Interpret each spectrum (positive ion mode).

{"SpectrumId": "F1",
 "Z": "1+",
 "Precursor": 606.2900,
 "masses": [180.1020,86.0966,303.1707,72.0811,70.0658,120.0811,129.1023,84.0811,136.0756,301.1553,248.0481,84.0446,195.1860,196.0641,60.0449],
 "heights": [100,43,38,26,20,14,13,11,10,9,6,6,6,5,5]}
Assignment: Low-mass fragments fit 129.1023 C6H13N2O+, 120.0811 C8H10N+, 86.0966 C5H12N+, 84.0811 C5H10N+, 84.0446 C4H6NO+, 72.0811 C4H10N+, 70.0658 C4H8N+. Elutes at 241 s.

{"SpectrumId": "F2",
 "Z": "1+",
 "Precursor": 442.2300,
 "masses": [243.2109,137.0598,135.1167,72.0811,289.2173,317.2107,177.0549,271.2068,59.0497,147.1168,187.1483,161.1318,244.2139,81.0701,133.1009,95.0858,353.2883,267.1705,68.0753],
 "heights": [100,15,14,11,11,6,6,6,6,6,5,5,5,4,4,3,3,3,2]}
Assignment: Low-mass fragments fit 147.1168 C11H15+, 135.1167 C10H15+, 72.0811 C4H10N+, 59.0497 C3H7O+. Elutes at 251 s.

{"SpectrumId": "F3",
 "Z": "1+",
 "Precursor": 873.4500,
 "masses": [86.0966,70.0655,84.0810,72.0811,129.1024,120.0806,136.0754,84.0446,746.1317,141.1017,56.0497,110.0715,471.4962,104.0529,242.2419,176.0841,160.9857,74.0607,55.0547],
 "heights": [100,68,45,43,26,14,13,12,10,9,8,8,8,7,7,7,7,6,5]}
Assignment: Tentative composition C43H62N8NaO10+. Another ion of the same compound would help confirm this. Estimated probability 0.71. Elutes at 239 s.
Peak formulas, by exact mass: 55.0547 C4H7+; 56.0497 C3H6N+; 70.0655 C4H8N+; 72.0811 C4H10N+; 74.0607 C3H8NO+; 84.0446 C4H6NO+; 84.0810 C5H10N+; 86.0966 C5H12N+; 110.0715 C5H8N3+; 120.0806 C8H10N+; 129.1024 C6H13N2O+; 136.0754 C8H10NO+; 141.1017 C7H13N2O+

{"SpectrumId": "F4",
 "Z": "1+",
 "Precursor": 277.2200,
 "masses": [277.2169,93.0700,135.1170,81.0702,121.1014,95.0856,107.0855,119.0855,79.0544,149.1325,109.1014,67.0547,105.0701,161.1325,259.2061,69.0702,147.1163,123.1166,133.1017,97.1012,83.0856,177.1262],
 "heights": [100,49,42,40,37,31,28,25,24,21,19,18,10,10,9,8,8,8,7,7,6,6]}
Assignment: Low-mass fragments fit 69.0702 C5H9+, 67.0547 C5H7+. Candidate ion formulas, none certain: C15H33O2S+, score 0.14. Elutes at 251 s.

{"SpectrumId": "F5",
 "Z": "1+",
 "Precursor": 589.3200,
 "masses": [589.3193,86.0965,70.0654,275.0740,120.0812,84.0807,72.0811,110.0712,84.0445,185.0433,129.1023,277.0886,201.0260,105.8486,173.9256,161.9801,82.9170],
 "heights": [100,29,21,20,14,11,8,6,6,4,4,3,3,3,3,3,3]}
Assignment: Low-mass fragments fit 129.1023 C6H13N2O+, 120.0812 C8H10N+, 110.0712 C5H8N3+, 86.0965 C5H12N+, 84.0807 C5H10N+, 84.0445 C4H6NO+, 72.0811 C4H10N+, 70.0654 C4H8N+. Elutes at 237 s.

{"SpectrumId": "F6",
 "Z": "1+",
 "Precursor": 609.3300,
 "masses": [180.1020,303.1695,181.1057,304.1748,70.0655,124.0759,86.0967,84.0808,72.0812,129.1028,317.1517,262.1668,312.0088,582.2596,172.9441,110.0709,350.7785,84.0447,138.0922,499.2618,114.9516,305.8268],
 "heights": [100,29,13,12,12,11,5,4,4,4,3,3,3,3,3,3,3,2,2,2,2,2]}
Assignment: Tentative composition C33H45N4O7+. Class: Tetrapyrroles and derivatives. Estimated probability 0.87. Elutes at 248 s.
Peak formulas, by exact mass: 70.0655 C4H8N+; 84.0808 C5H10N+; 86.0967 C5H12N+; 124.0759 C7H10NO+; 180.1020 C10H14NO2+; 303.1695 C17H23N2O3+

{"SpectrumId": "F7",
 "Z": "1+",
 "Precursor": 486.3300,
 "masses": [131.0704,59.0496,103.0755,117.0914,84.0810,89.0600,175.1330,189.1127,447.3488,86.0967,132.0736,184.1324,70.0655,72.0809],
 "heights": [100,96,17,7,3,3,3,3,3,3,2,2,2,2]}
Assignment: Low-mass fragments fit 131.0704 C6H11O3+, 117.0914 C6H13O2+, 103.0755 C5H11O2+, 59.0496 C3H7O+. Elutes at 242 s.

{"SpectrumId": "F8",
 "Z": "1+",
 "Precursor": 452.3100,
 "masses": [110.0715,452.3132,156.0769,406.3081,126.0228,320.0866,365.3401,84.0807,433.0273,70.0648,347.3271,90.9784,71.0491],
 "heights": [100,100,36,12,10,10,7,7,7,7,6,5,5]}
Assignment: Ion C24H42N3O5+, likely [M+H]+ of C24H41N3O5; structure open. Estimated probability 0.78. Elutes at 239 s.
Peak formulas, by exact mass: 70.0648 C4H8N+; 71.0491 C4H7O+; 84.0807 C5H10N+; 110.0715 C5H8N3+; 156.0769 C6H10N3O2+; 406.3081 C23H40N3O3+ (loss of CH2O2); 452.3132 precursor
Structure candidates for C24H41N3O5 [M+H]+, most likely first: O=C(O)CCCCCCCCCCCCCCCCC(=O)NC(Cc1cnc[nH]1)C(=O)O (in silico) 0.12; O=C(CCCCCCCC1OC1CCCCCCCCO)NC(Cc1cnc[nH]1)C(=O)O (in silico) 0.07; none of these 0.81

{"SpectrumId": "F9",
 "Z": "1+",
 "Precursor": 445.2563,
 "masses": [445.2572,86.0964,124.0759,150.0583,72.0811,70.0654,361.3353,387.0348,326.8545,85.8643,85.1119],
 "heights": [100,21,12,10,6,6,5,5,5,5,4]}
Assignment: Low-mass fragments fit 124.0759 C7H10NO+, 86.0964 C5H12N+, 72.0811 C4H10N+, 70.0654 C4H8N+. Elutes at 238 s.

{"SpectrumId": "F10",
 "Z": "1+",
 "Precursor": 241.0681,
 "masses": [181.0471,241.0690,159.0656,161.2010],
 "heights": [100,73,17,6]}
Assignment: [M+Na]+ of C9H14O6; best candidate, uncertain: triacetin, CC(=O)OCC(COC(C)=O)OC(C)=O. Estimated probability 0.58. Elutes at 248 s.
Peak formulas, by exact mass: 159.0656 C7H11O4+ (loss of C2H3NaO2); 181.0471 C7H10NaO4+ (loss of C2H4O2); 241.0690 precursor
Structure candidates for C9H14O6 [M+Na]+, most likely first: triacetin, CC(=O)OCC(COC(C)=O)OC(C)=O 0.58; dimethyl 3-acetyloxypentanedioate, COC(=O)CC(CC(=O)OC)OC(C)=O 0.05; none of these 0.37

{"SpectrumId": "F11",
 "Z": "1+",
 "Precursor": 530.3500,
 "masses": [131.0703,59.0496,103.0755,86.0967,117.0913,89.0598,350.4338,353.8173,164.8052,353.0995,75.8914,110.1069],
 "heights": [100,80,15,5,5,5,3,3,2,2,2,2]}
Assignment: Low-mass fragments fit 131.0703 C6H11O3+, 117.0913 C6H13O2+, 103.0755 C5H11O2+, 86.0967 C5H12N+, 59.0496 C3H7O+. Candidate ion formulas, none certain: C28H52NO6S+, score 0.39; C31H48NO6+, score 0.11. Elutes at 248 s.

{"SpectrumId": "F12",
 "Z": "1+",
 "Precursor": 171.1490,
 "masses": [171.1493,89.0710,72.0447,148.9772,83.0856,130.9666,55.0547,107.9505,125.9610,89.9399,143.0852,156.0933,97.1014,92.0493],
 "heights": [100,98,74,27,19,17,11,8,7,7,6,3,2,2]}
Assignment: Ion C9H19N2O+, likely [M+H]+ of C9H18N2O; structure open. Estimated probability 0.88. Elutes at 238 s.
Peak formulas, by exact mass: 55.0547 C4H7+ (loss of C5H12N2O); 72.0447 C3H6NO+ (loss of C6H13N); 83.0856 C6H11+ (loss of C3H8N2O); 89.0710 C3H9N2O+ (loss of C6H10); 171.1493 precursor
Structure candidates for C9H18N2O [M+H]+, most likely first: 3-Cyclohexyl-1,1-dimethylurea, CN(C)C(=O)NC1CCCCC1 0.28; none of these 0.72

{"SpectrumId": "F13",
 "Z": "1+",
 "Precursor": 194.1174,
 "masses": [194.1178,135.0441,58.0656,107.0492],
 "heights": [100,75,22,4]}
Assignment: [M]+ of C11H16NO2; best candidate, uncertain: (4-carboxyphenyl)methyl-trimethylazanium, C[N+](C)(C)Cc1ccc(C(=O)O)cc1. Estimated probability 0.58. Elutes at 243 s.
Peak formulas, by exact mass: 58.0656 C3H8N+ (loss of C8H8O2); 107.0492 C7H7O+ (loss of C4H9NO); 135.0441 C8H7O2+ (loss of C3H9N); 194.1178 precursor
Structure candidates for C11H16NO2 [M]+, most likely first: (4-carboxyphenyl)methyl-trimethylazanium, C[N+](C)(C)Cc1ccc(C(=O)O)cc1 0.58; (3-carboxyphenyl)methyl-trimethylazanium, C[N+](C)(C)Cc1cccc(C(=O)O)c1 0.06; none of these 0.36

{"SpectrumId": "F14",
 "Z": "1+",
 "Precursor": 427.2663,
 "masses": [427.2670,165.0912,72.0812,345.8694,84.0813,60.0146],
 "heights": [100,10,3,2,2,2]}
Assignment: Low-mass fragments fit 84.0813 C5H10N+, 72.0812 C4H10N+. Elutes at 252 s.

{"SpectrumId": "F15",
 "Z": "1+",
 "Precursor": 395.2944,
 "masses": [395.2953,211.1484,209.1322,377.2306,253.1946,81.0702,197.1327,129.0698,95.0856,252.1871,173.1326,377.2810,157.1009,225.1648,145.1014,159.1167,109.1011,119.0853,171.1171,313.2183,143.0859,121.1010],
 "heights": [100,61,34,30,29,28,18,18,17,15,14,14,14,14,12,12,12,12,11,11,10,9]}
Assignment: Low-mass fragments fit 173.1326 C13H17+, 171.1171 C13H15+, 159.1167 C12H15+, 157.1009 C12H13+, 145.1014 C11H13+, 143.0859 C11H11+, 129.0698 C10H9+, 121.1010 C9H13+, 119.0853 C9H11+, 109.1011 C8H13+, 95.0856 C7H11+, 81.0702 C6H9+. Elutes at 244 s.

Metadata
Species: Mus musculus
Mass spectrometer: Q Exactive
Preparation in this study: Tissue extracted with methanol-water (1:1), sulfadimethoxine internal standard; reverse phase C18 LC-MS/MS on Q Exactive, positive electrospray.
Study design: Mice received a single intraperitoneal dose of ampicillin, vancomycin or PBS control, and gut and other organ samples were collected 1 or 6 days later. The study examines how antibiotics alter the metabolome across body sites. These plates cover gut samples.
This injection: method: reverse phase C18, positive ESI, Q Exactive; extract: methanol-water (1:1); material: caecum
Project: ABX 3D Mouse Plates 1-16
MassIVE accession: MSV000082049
